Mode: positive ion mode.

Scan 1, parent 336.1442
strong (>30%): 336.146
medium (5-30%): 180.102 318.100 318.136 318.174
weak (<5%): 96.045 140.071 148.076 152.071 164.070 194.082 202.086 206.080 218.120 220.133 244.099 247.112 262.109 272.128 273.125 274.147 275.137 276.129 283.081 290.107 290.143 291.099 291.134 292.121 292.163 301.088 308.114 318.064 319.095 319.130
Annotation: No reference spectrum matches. Tentative formulas, best first: C17H22NO6+ 0.64. The first would be C17H21NO6 as [M+H]+. Assuming C17H22NO6+: fragments: 308.114 C15H18NO6+, 220.133 C13H18NO2+, 202.086 C12H12NO2+, 180.102 C10H14NO2+, 152.071 C8H10NO2+, 148.076 C9H10NO+. Retention time: 1.6 min.

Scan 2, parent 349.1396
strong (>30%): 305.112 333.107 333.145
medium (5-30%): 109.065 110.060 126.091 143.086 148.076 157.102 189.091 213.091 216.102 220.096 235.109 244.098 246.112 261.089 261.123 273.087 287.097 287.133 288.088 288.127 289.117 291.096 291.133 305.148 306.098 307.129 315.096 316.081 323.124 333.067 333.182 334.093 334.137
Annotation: Best ion formula, uncertain: C17H21N2O6+. This ion alone may not settle the call. Retention time: 1.6 min.

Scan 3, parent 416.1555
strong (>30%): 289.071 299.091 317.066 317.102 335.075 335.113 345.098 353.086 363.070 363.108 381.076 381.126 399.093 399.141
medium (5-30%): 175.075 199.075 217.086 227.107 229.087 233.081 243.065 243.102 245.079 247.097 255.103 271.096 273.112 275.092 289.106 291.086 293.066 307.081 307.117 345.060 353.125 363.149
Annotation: C18H26NO10+; most likely C18H22O10 as [M+NH4]+. No structure assigned. Retention time: 1.8 min.
Annotated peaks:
  175.075: C11H11O2+
  199.075: C13H11O2+
  217.086: C13H13O3+
  227.107: C15H15O2+
  233.081: C13H13O4+
  243.102: C15H15O3+
  247.097: C14H15O4+
  255.103: C16H15O3+
  271.096: C16H15O4+
  273.112: C16H17O4+
  275.092: C15H15O5+
  289.071: C15H13O6+
  289.106: C16H17O5+
  291.086: C15H15O6+
  299.091: C17H15O5+
  307.081: C15H15O7+
  307.117: C16H19O6+
  317.066: C16H13O7+ (loss of C2H13NO3)
  317.102: C17H17O6+ (loss of CH9NO4)
  335.075: C16H15O8+ (loss of C2H11NO2)
  335.113: C17H19O7+ (loss of CH7NO3)
  345.098: C18H17O7+ (loss of H9NO3)
  353.086: C16H17O9+ (loss of C2H9NO)
  353.125: C17H21O8+ (loss of CH5NO2)
  363.108: C18H19O8+ (loss of 2 H2O + NH3)

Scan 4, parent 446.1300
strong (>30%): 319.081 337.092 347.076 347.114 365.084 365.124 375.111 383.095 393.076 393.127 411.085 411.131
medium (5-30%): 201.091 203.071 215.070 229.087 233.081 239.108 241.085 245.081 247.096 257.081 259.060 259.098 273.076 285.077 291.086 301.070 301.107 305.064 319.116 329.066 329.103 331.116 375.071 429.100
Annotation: Best ion formula, uncertain: C18H24NO12+. Retention time: 2.0 min.

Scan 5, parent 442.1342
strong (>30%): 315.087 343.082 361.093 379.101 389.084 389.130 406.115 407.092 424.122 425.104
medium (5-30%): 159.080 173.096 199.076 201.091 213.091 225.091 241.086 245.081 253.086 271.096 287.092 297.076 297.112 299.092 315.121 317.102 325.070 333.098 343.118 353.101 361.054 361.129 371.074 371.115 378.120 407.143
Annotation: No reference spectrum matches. Formula: undetermined. Neutral losses: H2O to 424.122. Retention time: 2.1 min.

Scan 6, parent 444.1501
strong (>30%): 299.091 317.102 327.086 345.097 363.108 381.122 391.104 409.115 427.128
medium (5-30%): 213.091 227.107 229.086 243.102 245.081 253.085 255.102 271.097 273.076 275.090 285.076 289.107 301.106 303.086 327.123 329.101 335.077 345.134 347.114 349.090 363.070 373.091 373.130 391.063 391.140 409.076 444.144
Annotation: C19H26NO11+; most likely C19H22O11 as [M+NH4]+. No structure assigned. Retention time: 2.2 min.
Annotated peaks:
  213.091: C14H13O2+
  227.107: C15H15O2+
  229.086: C14H13O3+
  243.102: C15H15O3+
  245.081: C14H13O4+
  253.085: C16H13O3+
  255.102: C16H15O3+
  271.097: C16H15O4+
  285.076: C16H13O5+
  289.107: C16H17O5+
  299.091: C17H15O5+
  301.106: C17H17O5+
  303.086: C16H15O6+
  317.102: C17H17O6+
  327.086: C18H15O6+
  329.101: C18H17O6+
  335.077: C16H15O8+
  345.097: C18H17O7+ (loss of CH9NO4)
  347.114: C18H19O7+ (loss of CH7NO4)
  349.090: C17H17O8+ (loss of C2H9NO3)
  363.070: C17H15O9+ (loss of C2H11NO2)
  363.108: C18H19O8+ (loss of CH7NO3)
  373.091: C19H17O8+ (loss of H9NO3)
  391.104: C19H19O9+ (loss of 2 H2O + NH3)

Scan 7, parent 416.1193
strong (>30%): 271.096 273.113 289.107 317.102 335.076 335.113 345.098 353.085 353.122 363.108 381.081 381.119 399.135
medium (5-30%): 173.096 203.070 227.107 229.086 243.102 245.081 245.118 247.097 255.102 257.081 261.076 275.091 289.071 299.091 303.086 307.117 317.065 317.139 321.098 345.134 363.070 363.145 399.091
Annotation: C17H22NO11+; most likely C17H18O11 as [M+NH4]+. No structure assigned. Retention time: 2.3 min.
Annotated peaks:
  173.096: C12H13O+
  203.070: C12H11O3+
  227.107: C15H15O2+
  229.086: C14H13O3+
  243.102: C15H15O3+
  245.081: C14H13O4+
  245.118: C15H17O3+
  247.097: C14H15O4+
  255.102: C16H15O3+
  257.081: C15H13O4+
  261.076: C14H13O5+
  271.096: C16H15O4+
  273.113: C16H17O4+
  275.091: C15H15O5+
  289.071: C15H13O6+
  289.107: C16H17O5+
  303.086: C16H15O6+
  307.117: C16H19O6+
  317.065: C16H13O7+ (loss of CH9NO4)
  321.098: C16H17O7+ (loss of CH5NO4)
  335.076: C16H15O8+ (loss of CH7NO3)
  353.085: C16H17O9+ (loss of CH5NO2)
  363.070: C17H15O9+ (loss of 2 H2O + NH3)
  381.081: C17H17O10+ (loss of H2O + NH3)
  399.091: C17H19O11+ (loss of NH3)

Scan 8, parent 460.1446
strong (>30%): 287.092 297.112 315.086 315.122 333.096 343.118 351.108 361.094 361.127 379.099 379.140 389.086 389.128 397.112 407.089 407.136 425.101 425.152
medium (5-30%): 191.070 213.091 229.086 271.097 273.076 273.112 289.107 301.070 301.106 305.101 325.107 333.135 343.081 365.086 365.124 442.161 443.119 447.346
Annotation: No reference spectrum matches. Formula: undetermined. Neutral losses: NH3 to 443.119. Retention time: 2.9 min.

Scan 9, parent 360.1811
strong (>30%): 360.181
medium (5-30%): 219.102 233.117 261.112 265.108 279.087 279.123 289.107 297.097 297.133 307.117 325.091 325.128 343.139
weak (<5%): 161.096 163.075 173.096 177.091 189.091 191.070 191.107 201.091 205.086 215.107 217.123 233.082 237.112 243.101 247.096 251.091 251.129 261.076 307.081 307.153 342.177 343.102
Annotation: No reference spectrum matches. Formula: undetermined. Retention time: 4.0 min.

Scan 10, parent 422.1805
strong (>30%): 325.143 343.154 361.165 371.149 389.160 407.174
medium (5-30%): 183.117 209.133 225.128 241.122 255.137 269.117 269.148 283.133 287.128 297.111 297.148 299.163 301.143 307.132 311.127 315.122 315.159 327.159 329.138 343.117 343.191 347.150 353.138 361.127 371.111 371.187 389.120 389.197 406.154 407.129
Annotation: Reads as metal adduct ion. Retention time: 5.3 min.

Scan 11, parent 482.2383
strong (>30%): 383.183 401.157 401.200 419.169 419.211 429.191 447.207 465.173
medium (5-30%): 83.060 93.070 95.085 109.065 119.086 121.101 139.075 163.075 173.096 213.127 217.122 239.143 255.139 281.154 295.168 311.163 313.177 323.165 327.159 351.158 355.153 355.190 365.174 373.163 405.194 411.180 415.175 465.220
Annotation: C24H36NO9+; most likely C24H32O9 as [M+NH4]+. No structure assigned. Retention time: 6.7 min.
Annotated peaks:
  93.070: C7H9+
  95.085: C7H11+
  109.065: C7H9O+
  119.086: C9H11+
  121.101: C9H13+
  139.075: C8H11O2+
  163.075: C10H11O2+
  173.096: C12H13O+
  213.127: C15H17O+
  217.122: C14H17O2+
  239.143: C17H19O+
  255.139: C17H19O2+
  323.165: C21H23O3+
  351.158: C22H23O4+
  355.153: C21H23O5+
  355.190: C22H27O4+
  365.174: C23H25O4+
  373.163: C21H25O6+
  411.180: C24H27O6+ (loss of H9NO3)
  415.175: C23H27O7+ (loss of CH9NO2)
  419.169: C22H27O8+ (loss of C2H9NO)
  429.191: C24H29O7+ (loss of 2 H2O + NH3)

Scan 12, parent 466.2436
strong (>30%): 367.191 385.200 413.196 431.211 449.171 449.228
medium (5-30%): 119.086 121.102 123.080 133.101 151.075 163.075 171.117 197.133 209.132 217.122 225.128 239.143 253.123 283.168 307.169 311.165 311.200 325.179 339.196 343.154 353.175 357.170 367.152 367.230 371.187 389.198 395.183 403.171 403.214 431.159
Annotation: C24H36NO8+; most likely C24H32O8 as [M+NH4]+. No structure assigned. Retention time: 7.3 min.
Annotated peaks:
  119.086: C9H11+
  121.102: C9H13+
  123.080: C8H11O+
  133.101: C10H13+
  151.075: C9H11O2+
  163.075: C10H11O2+
  171.117: C13H15+
  197.133: C15H17+
  209.132: C16H17+
  217.122: C14H17O2+
  225.128: C16H17O+
  239.143: C17H19O+
  253.123: C17H17O2+
  307.169: C21H23O2+
  311.200: C21H27O2+
  325.179: C21H25O3+
  339.196: C22H27O3+
  353.175: C22H25O4+
  357.170: C21H25O5+
  367.191: C23H27O4+ (loss of CH9NO4)
  371.187: C22H27O5+ (loss of C2H9NO3)
  385.200: C23H29O5+ (loss of CH7NO3)
  413.196: C24H29O6+ (loss of 2 H2O + NH3)

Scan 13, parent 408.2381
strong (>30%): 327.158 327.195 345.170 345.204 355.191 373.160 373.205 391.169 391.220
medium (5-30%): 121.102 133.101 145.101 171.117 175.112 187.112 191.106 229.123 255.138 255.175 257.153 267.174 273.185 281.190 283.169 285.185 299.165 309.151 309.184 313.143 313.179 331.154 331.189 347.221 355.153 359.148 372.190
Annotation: C22H34NO6+; most likely C22H30O6 as [M+NH4]+. No structure assigned. Retention time: 7.6 min.
Annotated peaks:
  121.102: C9H13+
  133.101: C10H13+
  145.101: C11H13+
  171.117: C13H15+
  175.112: C12H15O+
  187.112: C13H15O+
  191.106: C12H15O2+
  229.123: C15H17O2+
  255.175: C18H23O+
  257.153: C17H21O2+
  267.174: C19H23O+
  273.185: C18H25O2+
  281.190: C20H25O+
  283.169: C19H23O2+
  285.185: C19H25O2+
  299.165: C19H23O3+
  309.184: C21H25O2+ (loss of CH9NO4)
  313.143: C19H21O4+ (loss of C3H13NO2)
  313.179: C20H25O3+ (loss of C2H9NO3)
  327.158: C20H23O4+ (loss of C2H11NO2)
  327.195: C21H27O3+ (loss of CH7NO3)
  331.154: C19H23O5+ (loss of C3H11NO)
  331.189: C20H27O4+ (loss of C2H7NO2)
  345.170: C20H25O5+ (loss of C2H9NO)
  347.221: C21H31O4+ (loss of CH3NO2)
  355.191: C22H27O4+ (loss of 2 H2O + NH3)

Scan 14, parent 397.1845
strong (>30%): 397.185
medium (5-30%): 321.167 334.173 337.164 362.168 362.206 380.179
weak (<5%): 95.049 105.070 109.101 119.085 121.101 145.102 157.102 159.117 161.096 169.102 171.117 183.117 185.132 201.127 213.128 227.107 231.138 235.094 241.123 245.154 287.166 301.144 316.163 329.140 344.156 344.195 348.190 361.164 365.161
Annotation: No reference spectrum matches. Formula: undetermined. Neutral losses: 2 H2O to 361.164, C2H4O2 to 337.164. By mass alone: 171.117 C13H15+, 169.102 C13H13+, 159.117 C12H15+, 157.102 C12H13+, 145.102 C11H13+, 121.101 C9H13+, 119.085 C9H11+, 109.101 C8H13+, 105.070 C8H9+, 95.049 C6H7O+. Retention time: 7.7 min.

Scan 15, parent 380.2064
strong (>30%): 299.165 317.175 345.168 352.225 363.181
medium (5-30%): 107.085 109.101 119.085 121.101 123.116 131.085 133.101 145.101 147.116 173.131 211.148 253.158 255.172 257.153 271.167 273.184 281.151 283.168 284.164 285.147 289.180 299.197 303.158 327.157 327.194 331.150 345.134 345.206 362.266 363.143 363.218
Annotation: Best ion formula, uncertain: C20H30NO6+. This ion alone may not settle the call. Retention time: 8.0 min.

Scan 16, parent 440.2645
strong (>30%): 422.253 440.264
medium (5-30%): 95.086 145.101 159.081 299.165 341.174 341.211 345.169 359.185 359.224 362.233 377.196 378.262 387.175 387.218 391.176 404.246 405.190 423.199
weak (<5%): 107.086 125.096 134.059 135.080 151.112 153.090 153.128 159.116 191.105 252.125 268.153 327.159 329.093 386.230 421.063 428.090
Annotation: Best ion formula, uncertain: C23H38NO7+. Retention time: 8.3 min.
Annotated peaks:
  95.086: C7H11+
  107.086: C8H11+
  125.096: C8H13O+
  134.059: C8H8NO+
  135.080: C9H11O+
  145.101: C11H13+
  151.112: C10H15O+
  153.090: C9H13O2+
  153.128: C10H17O+
  159.081: C11H11O+
  159.116: C12H15+
  268.153: C14H22NO4+
  327.159: C20H23O4+
  341.174: C21H25O4+ (loss of C2H13NO3)
  341.211: C22H29O3+ (loss of CH9NO4)
  345.169: C20H25O5+ (loss of C3H13NO2)
  359.185: C21H27O5+ (loss of C2H11NO2)
  362.233: C21H32NO4+ (loss of C2H6O3)
  377.196: C21H29O6+ (loss of C2H9NO)
  378.262: C22H36NO4+ (loss of CH2O3)
  387.218: C23H31O5+ (loss of 2 H2O + NH3)
  422.253: C23H36NO6+ (loss of H2O)
  440.264: C23H38NO7+ (precursor)

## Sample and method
Source given for the study: environmental samples
Mass spectrometer: Q Exactive
Study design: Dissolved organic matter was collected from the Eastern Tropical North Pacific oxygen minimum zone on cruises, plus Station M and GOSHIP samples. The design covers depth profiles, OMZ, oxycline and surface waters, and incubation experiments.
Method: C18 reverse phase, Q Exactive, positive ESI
Extract: solid phase extraction (PPL), methanol
Material: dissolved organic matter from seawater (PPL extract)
Data set: Lab ETNP 2017 and 2018
Accession: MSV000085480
